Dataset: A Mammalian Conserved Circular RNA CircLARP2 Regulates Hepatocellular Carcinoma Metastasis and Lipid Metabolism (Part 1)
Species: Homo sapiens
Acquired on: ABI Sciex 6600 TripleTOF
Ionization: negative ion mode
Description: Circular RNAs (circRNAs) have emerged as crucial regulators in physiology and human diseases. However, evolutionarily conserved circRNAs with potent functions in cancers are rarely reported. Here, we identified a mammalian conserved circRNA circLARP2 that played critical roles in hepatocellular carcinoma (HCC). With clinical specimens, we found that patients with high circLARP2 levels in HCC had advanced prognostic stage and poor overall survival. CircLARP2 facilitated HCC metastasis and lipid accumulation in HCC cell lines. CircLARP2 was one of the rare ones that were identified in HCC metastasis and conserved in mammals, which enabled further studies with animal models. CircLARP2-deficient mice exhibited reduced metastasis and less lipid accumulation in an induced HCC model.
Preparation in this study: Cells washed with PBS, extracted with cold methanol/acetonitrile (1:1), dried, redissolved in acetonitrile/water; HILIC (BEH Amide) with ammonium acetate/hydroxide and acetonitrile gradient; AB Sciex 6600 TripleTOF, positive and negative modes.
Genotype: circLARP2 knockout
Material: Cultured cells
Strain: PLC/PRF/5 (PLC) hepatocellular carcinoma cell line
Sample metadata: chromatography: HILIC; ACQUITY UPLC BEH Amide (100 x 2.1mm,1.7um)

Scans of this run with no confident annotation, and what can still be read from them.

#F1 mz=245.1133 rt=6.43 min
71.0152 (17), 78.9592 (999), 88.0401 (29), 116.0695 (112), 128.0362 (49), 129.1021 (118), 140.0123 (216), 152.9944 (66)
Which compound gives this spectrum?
The ion is C10H17N2O5-. This scan alone may not settle the call. Some main peaks are unassigned, so the spectrum may be mixed.

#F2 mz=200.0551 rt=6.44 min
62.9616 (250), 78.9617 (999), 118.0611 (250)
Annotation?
Best ion formula, uncertain: C8H10NO5-. Another ion of the same compound would help confirm this. Some main peaks are unassigned, so the spectrum may be mixed.

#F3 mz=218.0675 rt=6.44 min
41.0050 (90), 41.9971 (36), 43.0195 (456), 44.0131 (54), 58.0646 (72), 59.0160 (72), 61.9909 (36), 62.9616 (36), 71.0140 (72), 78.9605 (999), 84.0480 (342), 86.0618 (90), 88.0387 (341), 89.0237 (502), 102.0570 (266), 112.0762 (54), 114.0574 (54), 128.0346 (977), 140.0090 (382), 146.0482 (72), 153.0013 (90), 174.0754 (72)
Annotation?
Best ion formula, uncertain: C8H12NO6-. (p = 0.81).
Annotated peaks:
  m/z 128.0346 C5H6NO3-
  m/z 112.0762 C6H10NO-
  m/z 102.0570 C4H8NO2-
  m/z 89.0237 C3H5O3-
  m/z 86.0618 C4H8NO-
  m/z 71.0140 C3H3O2-
  m/z 44.0131 CH2NO-
  m/z 43.0195 C2H3O-

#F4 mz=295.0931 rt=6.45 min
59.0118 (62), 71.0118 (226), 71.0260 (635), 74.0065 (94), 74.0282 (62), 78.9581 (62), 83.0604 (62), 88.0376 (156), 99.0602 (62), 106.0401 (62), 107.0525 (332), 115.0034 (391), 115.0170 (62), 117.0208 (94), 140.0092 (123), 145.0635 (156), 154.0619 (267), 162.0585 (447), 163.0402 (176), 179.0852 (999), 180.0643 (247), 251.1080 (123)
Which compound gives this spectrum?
Small ions: 115.0034 C4H3O4-, 71.0260 C2H3N2O-. No confident formula. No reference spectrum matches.

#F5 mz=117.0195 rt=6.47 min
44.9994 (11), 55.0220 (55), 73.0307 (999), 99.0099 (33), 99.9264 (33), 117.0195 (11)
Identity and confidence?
Likely Succinic acid, O=C(O)CCC(=O)O (C4H6O4, [M-H]-). (p = 0.72).
Annotated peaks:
  m/z 117.0195 precursor
  m/z 73.0307 C3H5O2-
Possible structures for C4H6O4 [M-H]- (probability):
  72% Succinic acid, O=C(O)CCC(=O)O
  28% something else

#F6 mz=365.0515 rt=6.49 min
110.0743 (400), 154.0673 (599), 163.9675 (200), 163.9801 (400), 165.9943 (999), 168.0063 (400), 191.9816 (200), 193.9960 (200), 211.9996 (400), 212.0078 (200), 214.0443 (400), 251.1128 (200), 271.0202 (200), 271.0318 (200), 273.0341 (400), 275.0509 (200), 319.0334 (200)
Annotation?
Ranked ion formulas (unconfirmed): C11H14ClN4O8- (89% of fragment height). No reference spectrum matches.

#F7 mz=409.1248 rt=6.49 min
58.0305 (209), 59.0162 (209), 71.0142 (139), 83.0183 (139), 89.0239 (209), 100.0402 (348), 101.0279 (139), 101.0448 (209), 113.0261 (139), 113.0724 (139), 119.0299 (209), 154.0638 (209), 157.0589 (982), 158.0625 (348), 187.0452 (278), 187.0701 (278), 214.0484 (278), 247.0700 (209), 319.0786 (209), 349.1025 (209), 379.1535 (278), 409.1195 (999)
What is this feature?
Neutral losses: C2H4O2 to 349.1025, C6H10O5 to 247.0700. Small ions: 113.0724 C5H9N2O-, 100.0402 C4H6NO2-, 89.0239 C3H5O3-, 71.0142 C3H3O2-, 58.0305 C2H4NO-. Possible markers: 89.0239 (lactate). Ranked ion formulas (unconfirmed): C17H16F3N6O3- (90% of fragment height). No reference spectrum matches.

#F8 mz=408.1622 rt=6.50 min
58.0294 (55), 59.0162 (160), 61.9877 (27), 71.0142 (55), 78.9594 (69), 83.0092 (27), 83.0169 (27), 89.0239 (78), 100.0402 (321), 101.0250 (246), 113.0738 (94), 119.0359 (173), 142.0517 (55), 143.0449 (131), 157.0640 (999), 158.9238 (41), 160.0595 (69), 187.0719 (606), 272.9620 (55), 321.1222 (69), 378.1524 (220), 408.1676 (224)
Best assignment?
Neutral losses: CH2O to 378.1524. Small ions: 143.0449 C5H7N2O3-, 100.0402 C4H6NO2-, 89.0239 C3H5O3-, 71.0142 C3H3O2-, 58.0294 C2H4NO-. No confident formula. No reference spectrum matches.
